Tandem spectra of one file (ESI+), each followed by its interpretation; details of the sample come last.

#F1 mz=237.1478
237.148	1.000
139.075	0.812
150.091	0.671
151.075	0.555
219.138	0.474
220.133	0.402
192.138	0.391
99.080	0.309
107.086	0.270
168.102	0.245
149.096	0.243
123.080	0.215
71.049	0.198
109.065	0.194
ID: Ion C14H21O3+, likely [M+H]+ of C14H20O3; structure open. Confidence 0.86. RT 2.6 min.
Annotated peaks: 237.148 precursor; 219.138 C14H19O2+ (H2O lost); 151.075 C9H11O2+ (C5H10O lost); 149.096 C10H13O+ (C4H8O2 lost); 139.075 C8H11O2+ (C6H10O lost); 123.080 C8H11O+ (C6H10O2 lost); 109.065 C7H9O+ (C7H12O2 lost); 107.086 C8H11+ (C6H10O3 lost); 99.080 C6H11O+ (C8H10O2 lost); 71.049 C4H7O+ (C10H14O2 lost)

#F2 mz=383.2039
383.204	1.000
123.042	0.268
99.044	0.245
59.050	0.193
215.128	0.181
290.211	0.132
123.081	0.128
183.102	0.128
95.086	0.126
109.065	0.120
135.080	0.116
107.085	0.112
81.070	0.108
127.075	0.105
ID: Best ion formula, uncertain: C20H31O7+. Another ion of the same compound would help confirm this. Confidence 0.67. RT 2.6 min.
Annotated peaks: 383.204 precursor; 215.128 C11H19O4+ (C9H12O3 lost); 183.102 C10H15O3+; 135.080 C9H11O+; 127.075 C7H11O2+; 123.081 C8H11O+; 109.065 C7H9O+; 107.085 C8H11+; 99.044 C5H7O2+; 95.086 C7H11+; 81.070 C6H9+; 59.050 C3H7O+

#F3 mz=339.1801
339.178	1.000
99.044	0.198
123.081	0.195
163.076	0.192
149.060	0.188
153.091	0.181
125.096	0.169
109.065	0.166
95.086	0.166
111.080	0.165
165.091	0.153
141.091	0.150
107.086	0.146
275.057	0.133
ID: Best ion formula, uncertain: C18H27O6+. Confidence 0.81. RT 2.6 min.
Annotated peaks: 339.178 precursor; 165.091 C10H13O2+ (C8H14O4 lost); 163.076 C10H11O2+ (C8H16O4 lost); 153.091 C9H13O2+ (C9H14O4 lost); 149.060 C9H9O2+ (C9H18O4 lost); 141.091 C8H13O2+ (C10H14O4 lost); 125.096 C8H13O+; 123.081 C8H11O+; 111.080 C7H11O+; 109.065 C7H9O+; 107.086 C8H11+; 99.044 C5H7O2+; 95.086 C7H11+

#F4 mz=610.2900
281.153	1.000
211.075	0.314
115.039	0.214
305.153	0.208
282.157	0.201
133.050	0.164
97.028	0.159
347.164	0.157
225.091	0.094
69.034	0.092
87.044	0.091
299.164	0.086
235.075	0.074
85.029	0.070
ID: Tentatively Aceroside III, OCC1(O)COC(OCC2OC(OC3CCCCc4ccc(O)c(c4)Oc4ccc(cc4)CC3)C(O)C(O)C2O)C1O or a related isomer (C30H40O12, [M+NH4]+). Confidence 0.52. RT 2.6 min.
Ranked candidates for C30H40O12 [M+NH4]+: Aceroside III, OCC1(O)COC(OCC2OC(OC3CCCCc4ccc(O)c(c4)Oc4ccc(cc4)CC3)C(O)C(O)C2O)C1O 0.34; OCC1(O)COC(OCC2OC(OC3CCCCc4ccc(O)c(c4)Oc4cccc(c4)CC3)C(O)C(O)C2O)C1O 0.13; not listed 0.53
Annotated peaks: 305.153 C21H21O2+; 299.164 C19H23O3+; 281.153 C19H21O2+; 235.075 C16H11O2+; 225.091 C15H13O2+; 211.075 C14H11O2+; 133.050 C5H9O4+; 115.039 C5H7O3+; 97.028 C5H5O2+; 87.044 C4H7O2+; 85.029 C4H5O2+; 69.034 C4H5O+

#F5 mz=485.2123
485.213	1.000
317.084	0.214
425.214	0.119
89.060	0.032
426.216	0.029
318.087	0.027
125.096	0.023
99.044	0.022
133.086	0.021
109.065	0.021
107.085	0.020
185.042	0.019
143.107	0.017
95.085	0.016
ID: Best ion formula, uncertain: C25H34NaO8+. Another ion of the same compound would help confirm this. RT 2.6 min.

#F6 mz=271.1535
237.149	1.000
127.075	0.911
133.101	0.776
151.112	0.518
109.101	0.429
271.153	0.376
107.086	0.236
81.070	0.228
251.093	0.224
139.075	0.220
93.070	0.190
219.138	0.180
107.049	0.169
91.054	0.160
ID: Best ion formula, uncertain: C14H23O5+. This scan alone may not settle the call. Confidence 0.69. RT 2.6 min.
Annotated peaks: 271.153 precursor; 151.112 C10H15O+ (C4H8O4 lost); 139.075 C8H11O2+ (C6H12O3 lost); 133.101 C10H13+ (C4H10O5 lost); 127.075 C7H11O2+ (C7H12O3 lost); 109.101 C8H13+ (C6H10O5 lost); 107.086 C8H11+ (C6H12O5 lost); 107.049 C7H7O+ (C7H16O4 lost); 93.070 C7H9+ (C7H14O5 lost); 91.054 C7H7+ (C7H16O5 lost); 81.070 C6H9+ (C8H14O5 lost)

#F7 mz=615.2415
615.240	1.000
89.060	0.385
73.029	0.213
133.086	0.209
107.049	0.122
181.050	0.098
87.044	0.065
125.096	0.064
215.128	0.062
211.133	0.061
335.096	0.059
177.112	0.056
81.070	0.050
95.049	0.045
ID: Best ion formula, uncertain: C30H40NaO12+. Confidence 0.50. RT 2.6 min.
Annotated peaks: 615.240 precursor; 215.128 C11H19O4+; 211.133 C12H19O3+; 181.050 C9H9O4+; 177.112 C8H17O4+; 133.086 C6H13O3+; 125.096 C8H13O+; 107.049 C7H7O+; 95.049 C6H7O+; 89.060 C4H9O2+; 87.044 C4H7O2+; 81.070 C6H9+; 73.029 C3H5O2+

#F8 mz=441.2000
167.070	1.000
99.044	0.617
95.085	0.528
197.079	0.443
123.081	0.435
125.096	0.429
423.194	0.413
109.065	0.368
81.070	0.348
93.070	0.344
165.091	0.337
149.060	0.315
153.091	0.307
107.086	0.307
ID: By mass alone: 107.086 C8H11+, 95.085 C7H11+, 93.070 C7H9+, 81.070 C6H9+. RT 2.6 min.

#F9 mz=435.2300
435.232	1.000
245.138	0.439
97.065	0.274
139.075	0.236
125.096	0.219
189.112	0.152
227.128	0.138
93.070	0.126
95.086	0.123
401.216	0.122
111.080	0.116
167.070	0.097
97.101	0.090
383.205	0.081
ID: Best ion formula, uncertain: C26H36KO3+. Another ion of the same compound would help confirm this. Confidence 0.83. RT 2.6 min.
Annotated peaks: 435.232 precursor; 167.070 C9H11O3+; 139.075 C8H11O2+; 125.096 C8H13O+; 111.080 C7H11O+; 97.101 C7H13+; 97.065 C6H9O+; 95.086 C7H11+; 93.070 C7H9+

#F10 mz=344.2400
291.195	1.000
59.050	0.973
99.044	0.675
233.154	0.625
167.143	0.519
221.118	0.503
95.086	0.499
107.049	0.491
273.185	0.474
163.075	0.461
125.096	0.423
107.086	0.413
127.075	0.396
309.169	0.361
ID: By mass alone: 107.086 C8H11+, 95.086 C7H11+, 59.050 C3H7O+. RT 2.6 min.

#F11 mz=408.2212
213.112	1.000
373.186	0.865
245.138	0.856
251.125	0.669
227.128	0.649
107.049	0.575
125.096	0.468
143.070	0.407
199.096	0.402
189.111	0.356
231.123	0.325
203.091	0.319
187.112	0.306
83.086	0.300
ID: Ion C18H34NO9+, likely [M+NH4]+ of C18H30O9; structure open. Confidence 0.78. RT 2.6 min.
Annotated peaks: 373.186 C18H29O8+ (H2O + NH3 lost); 245.138 C12H21O5+ (C6H13NO4 lost); 231.123 C11H19O5+ (C7H15NO4 lost); 227.128 C12H19O4+ (C6H15NO5 lost); 213.112 C11H17O4+ (C7H17NO5 lost); 203.091 C9H15O5+; 199.096 C10H15O4+; 189.111 C9H17O4+; 187.112 C13H15O+; 143.070 C7H11O3+; 125.096 C8H13O+; 107.049 C7H7O+; 83.086 C6H11+

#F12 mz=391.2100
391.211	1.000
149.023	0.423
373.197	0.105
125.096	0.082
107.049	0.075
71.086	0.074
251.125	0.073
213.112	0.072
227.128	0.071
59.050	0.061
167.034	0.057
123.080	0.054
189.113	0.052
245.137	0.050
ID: Ion C22H31O6+, likely [M+H]+ of C22H30O6; structure open. This scan alone may not settle the call. Confidence 0.74. RT 2.6 min.
Annotated peaks: 391.211 precursor; 245.137 C12H21O5+ (C10H10O lost); 227.128 C12H19O4+ (C10H12O2 lost); 213.112 C11H17O4+ (C11H14O2 lost); 189.113 C9H17O4+; 167.034 C8H7O4+; 149.023 C8H5O3+; 125.096 C8H13O+; 123.080 C8H11O+; 107.049 C7H7O+; 71.086 C5H11+; 59.050 C3H7O+

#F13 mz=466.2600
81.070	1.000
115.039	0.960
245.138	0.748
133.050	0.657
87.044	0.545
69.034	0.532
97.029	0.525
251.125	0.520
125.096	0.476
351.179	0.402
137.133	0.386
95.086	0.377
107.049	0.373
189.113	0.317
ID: Best ion formula, uncertain: C21H40NO10+. RT 2.6 min.
Annotated peaks: 351.179 C19H27O6+ (C2H13NO4 lost); 245.138 C12H21O5+; 189.113 C9H17O4+; 137.133 C10H17+; 133.050 C5H9O4+; 125.096 C8H13O+; 115.039 C5H7O3+; 107.049 C7H7O+; 97.029 C5H5O2+; 95.086 C7H11+; 87.044 C4H7O2+; 81.070 C6H9+; 69.034 C4H5O+

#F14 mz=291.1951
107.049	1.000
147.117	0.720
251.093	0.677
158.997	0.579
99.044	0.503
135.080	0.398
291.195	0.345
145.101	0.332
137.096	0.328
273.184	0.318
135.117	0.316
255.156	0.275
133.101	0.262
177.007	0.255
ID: Ion C18H27O3+, likely [M+H]+ of C18H26O3; structure open. Confidence 0.72. RT 2.7 min.
Annotated peaks: 291.195 precursor; 273.184 C18H25O2+ (H2O lost); 147.117 C11H15+ (C7H12O3 lost); 145.101 C11H13+ (C7H14O3 lost); 137.096 C9H13O+ (C9H14O2 lost); 135.117 C10H15+ (C8H12O3 lost); 135.080 C9H11O+ (C9H16O2 lost); 133.101 C10H13+ (C8H14O3 lost); 107.049 C7H7O+ (C11H20O2 lost); 99.044 C5H7O2+ (C13H20O lost)

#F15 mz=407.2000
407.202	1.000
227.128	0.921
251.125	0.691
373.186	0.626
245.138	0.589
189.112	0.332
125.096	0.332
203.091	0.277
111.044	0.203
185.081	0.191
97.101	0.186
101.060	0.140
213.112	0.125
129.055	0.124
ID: Best ion formula, uncertain: C20H32NaO7+. This scan alone may not settle the call. Confidence 0.66. RT 2.7 min.
Annotated peaks: 407.202 precursor; 251.125 C12H20NaO4+ (C8H12O3 lost); 245.138 C12H21O5+ (C8H11NaO2 lost); 227.128 C12H19O4+ (C8H13NaO3 lost); 213.112 C11H17O4+ (C9H15NaO3 lost); 203.091 C9H15O5+; 189.112 C9H17O4+; 185.081 C9H13O4+; 129.055 C6H9O3+; 125.096 C8H13O+; 111.044 C6H7O2+; 101.060 C5H9O2+; 97.101 C7H13+

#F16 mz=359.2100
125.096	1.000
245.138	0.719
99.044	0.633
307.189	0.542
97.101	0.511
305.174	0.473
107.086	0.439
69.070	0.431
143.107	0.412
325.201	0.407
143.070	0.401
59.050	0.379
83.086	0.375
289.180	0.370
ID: By mass alone: 107.086 C8H11+, 97.101 C7H13+, 83.086 C6H11+, 69.070 C5H9+, 59.050 C3H7O+. RT 2.7 min.

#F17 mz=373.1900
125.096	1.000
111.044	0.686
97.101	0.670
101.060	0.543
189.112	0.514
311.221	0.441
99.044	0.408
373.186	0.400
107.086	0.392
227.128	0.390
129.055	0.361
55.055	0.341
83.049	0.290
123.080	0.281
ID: By mass alone: 107.086 C8H11+, 97.101 C7H13+, 55.055 C4H7+. RT 2.7 min.

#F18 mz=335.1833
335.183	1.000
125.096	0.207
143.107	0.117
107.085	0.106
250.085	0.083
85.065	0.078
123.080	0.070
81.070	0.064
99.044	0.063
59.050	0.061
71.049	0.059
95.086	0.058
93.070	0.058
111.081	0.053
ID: Best ion formula, uncertain: C17H28NaO5+. This scan alone may not settle the call. Confidence 0.78. RT 2.7 min.
Annotated peaks: 335.183 precursor; 143.107 C8H15O2+ (C9H13NaO3 lost); 125.096 C8H13O+; 123.080 C8H11O+; 111.081 C7H11O+; 107.085 C8H11+; 99.044 C5H7O2+; 95.086 C7H11+; 93.070 C7H9+; 85.065 C5H9O+; 81.070 C6H9+; 71.049 C4H7O+; 59.050 C3H7O+

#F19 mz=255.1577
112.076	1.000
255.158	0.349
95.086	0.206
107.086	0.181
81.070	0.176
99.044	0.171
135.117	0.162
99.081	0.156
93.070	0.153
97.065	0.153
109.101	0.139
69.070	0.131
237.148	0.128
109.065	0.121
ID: Composition C14H23O4+; not identified further. This scan alone may not settle the call. Confidence 0.94. RT 2.7 min.
Annotated peaks: 255.158 precursor; 237.148 C14H21O3+ (H2O lost); 135.117 C10H15+ (C4H8O4 lost); 109.101 C8H13+ (C6H10O4 lost); 109.065 C7H9O+ (C7H14O3 lost); 107.086 C8H11+ (C6H12O4 lost); 99.081 C6H11O+ (C8H12O3 lost); 99.044 C5H7O2+ (C9H16O2 lost); 97.065 C6H9O+ (C8H14O3 lost); 95.086 C7H11+ (C7H12O4 lost); 93.070 C7H9+ (C7H14O4 lost); 81.070 C6H9+ (C8H14O4 lost); 69.070 C5H9+ (C9H14O4 lost)

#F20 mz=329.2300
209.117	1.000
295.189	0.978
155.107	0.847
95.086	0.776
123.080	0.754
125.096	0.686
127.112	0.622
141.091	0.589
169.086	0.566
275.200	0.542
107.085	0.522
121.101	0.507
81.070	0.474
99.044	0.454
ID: Ion C18H33O5+, likely [M+H]+ of C18H32O5; structure open. Confidence 0.81. RT 2.7 min.
Annotated peaks: 295.189 C17H27O4+ (CH6O lost); 275.200 C18H27O2+ (3 H2O lost); 169.086 C9H13O3+ (C9H20O2 lost); 155.107 C9H15O2+ (C9H18O3 lost); 141.091 C8H13O2+ (C10H20O3 lost); 127.112 C8H15O+; 125.096 C8H13O+; 123.080 C8H11O+; 121.101 C9H13+; 107.085 C8H11+; 99.044 C5H7O2+; 95.086 C7H11+; 81.070 C6H9+

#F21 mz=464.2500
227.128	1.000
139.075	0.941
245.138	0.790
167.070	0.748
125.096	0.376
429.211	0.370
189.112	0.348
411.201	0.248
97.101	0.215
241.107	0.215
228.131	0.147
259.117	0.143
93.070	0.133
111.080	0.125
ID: Best ion formula, uncertain: C21H38NO10+. RT 2.7 min.
Annotated peaks: 429.211 C21H33O9+ (H2O + NH3 lost); 411.201 C21H31O8+ (2 H2O + NH3 lost); 259.117 C12H19O6+; 245.138 C12H21O5+; 241.107 C12H17O5+; 227.128 C12H19O4+; 189.112 C9H17O4+; 167.070 C9H11O3+; 139.075 C8H11O2+; 125.096 C8H13O+; 111.080 C7H11O+; 97.101 C7H13+; 93.070 C7H9+

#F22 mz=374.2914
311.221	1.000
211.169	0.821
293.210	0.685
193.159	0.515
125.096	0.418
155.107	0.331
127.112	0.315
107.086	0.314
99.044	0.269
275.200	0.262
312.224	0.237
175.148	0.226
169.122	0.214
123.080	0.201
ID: Ion C20H40NO5+, likely [M+NH4]+ of C20H36O5; structure open. This scan alone may not settle the call. Confidence 0.80. RT 2.7 min.
Annotated peaks: 311.221 C18H31O4+ (C2H9NO lost); 293.210 C18H29O3+ (C2H11NO2 lost); 275.200 C18H27O2+ (C2H13NO3 lost); 211.169 C13H23O2+ (C7H17NO3 lost); 193.159 C13H21O+ (C7H19NO4 lost); 175.148 C13H19+ (C7H21NO5 lost); 169.122 C10H17O2+; 155.107 C9H15O2+; 127.112 C8H15O+; 125.096 C8H13O+; 123.080 C8H11O+; 107.086 C8H11+; 99.044 C5H7O2+

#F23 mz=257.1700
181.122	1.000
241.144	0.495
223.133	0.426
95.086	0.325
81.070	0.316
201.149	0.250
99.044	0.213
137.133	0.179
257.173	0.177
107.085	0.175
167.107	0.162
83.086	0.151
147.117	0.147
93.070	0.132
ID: By mass alone: 137.133 C10H17+, 107.085 C8H11+, 95.086 C7H11+, 93.070 C7H9+, 83.086 C6H11+, 81.070 C6H9+. RT 2.7 min.

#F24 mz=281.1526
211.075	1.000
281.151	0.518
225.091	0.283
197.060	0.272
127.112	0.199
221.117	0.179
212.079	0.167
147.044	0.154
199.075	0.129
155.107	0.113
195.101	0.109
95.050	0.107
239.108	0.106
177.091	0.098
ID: Ion C19H21O2+, likely [M+H]+ of C19H20O2; structure open. Confidence 0.74. RT 2.7 min.
Annotated peaks: 281.151 precursor; 239.108 C16H15O2+ (C3H6 lost); 225.091 C15H13O2+ (C4H8 lost); 211.075 C14H11O2+ (C5H10 lost); 199.075 C13H11O2+ (C6H10 lost); 197.060 C13H9O2+ (C6H12 lost); 177.091 C11H13O2+ (C8H8 lost); 155.107 C9H15O2+ (C10H6 lost); 147.044 C9H7O2+ (C10H14 lost); 127.112 C8H15O+ (C11H6O lost); 95.050 C6H7O+ (C13H14O lost)

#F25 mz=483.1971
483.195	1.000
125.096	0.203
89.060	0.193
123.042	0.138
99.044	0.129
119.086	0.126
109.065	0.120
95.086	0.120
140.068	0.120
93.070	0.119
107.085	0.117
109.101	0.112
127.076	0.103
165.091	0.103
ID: By mass alone: 119.086 C9H11+, 109.101 C8H13+, 107.085 C8H11+, 95.086 C7H11+, 93.070 C7H9+, 89.060 C4H9O2+. Commonly read as 89.060 (polyethylene glycol unit), though other structures fit. RT 2.7 min.

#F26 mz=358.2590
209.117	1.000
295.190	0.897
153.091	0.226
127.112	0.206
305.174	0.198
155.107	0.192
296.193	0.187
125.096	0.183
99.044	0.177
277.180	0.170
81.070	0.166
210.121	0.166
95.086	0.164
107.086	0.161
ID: Ion C19H36NO5+, likely [M+NH4]+ of C19H32O5; structure open. This scan alone may not settle the call. Confidence 0.81. RT 2.7 min.
Annotated peaks: 295.190 C17H27O4+ (C2H9NO lost); 277.180 C17H25O3+ (C2H11NO2 lost); 155.107 C9H15O2+; 153.091 C9H13O2+; 127.112 C8H15O+; 125.096 C8H13O+; 107.086 C8H11+; 99.044 C5H7O2+; 95.086 C7H11+; 81.070 C6H9+

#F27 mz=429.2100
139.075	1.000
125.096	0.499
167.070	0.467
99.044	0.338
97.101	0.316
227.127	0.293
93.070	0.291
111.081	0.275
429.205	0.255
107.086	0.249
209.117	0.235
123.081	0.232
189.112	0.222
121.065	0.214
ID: Best ion formula, uncertain: C21H33O9+. This scan alone may not settle the call. Confidence 0.75. RT 2.7 min.
Annotated peaks: 227.127 C12H19O4+; 209.117 C12H17O3+; 189.112 C9H17O4+; 167.070 C9H11O3+; 139.075 C8H11O2+; 125.096 C8H13O+; 123.081 C8H11O+; 121.065 C8H9O+; 111.081 C7H11O+; 107.086 C8H11+; 99.044 C5H7O2+; 97.101 C7H13+; 93.070 C7H9+

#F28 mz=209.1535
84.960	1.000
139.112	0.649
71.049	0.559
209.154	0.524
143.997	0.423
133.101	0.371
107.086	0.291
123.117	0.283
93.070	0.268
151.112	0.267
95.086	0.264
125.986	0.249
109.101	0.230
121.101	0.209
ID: Ion C13H21O2+, likely [M+H]+ of C13H20O2; structure open. Confidence 1.00. RT 2.8 min.
Ranked candidates for C13H20O2 [M+H]+: CC(=O)C=CC12OC1(C)CCCC2(C)C 0.14; not listed 0.86
Annotated peaks: 209.154 precursor; 151.112 C10H15O+ (C3H6O lost); 139.112 C9H15O+ (C4H6O lost); 133.101 C10H13+ (C3H8O2 lost); 123.117 C9H15+ (C4H6O2 lost); 121.101 C9H13+ (C4H8O2 lost); 109.101 C8H13+ (C5H8O2 lost); 107.086 C8H11+ (C5H10O2 lost); 95.086 C7H11+ (C6H10O2 lost); 93.070 C7H9+ (C6H12O2 lost); 71.049 C4H7O+ (C9H14O lost)

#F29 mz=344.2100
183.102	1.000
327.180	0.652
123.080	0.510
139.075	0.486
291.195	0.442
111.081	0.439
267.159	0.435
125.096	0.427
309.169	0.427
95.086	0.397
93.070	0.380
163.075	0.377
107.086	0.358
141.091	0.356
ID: By mass alone: 107.086 C8H11+, 95.086 C7H11+, 93.070 C7H9+. RT 2.8 min.

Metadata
Organism or sample type: Homo sapiens
Mass spectrometer: Q Exactive
Time: day 3
Material: oral cavity swab
Extract: ethanol-water (9:1)
Method: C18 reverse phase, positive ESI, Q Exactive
Keywords: SEED, untargeted metabolomics, fecal
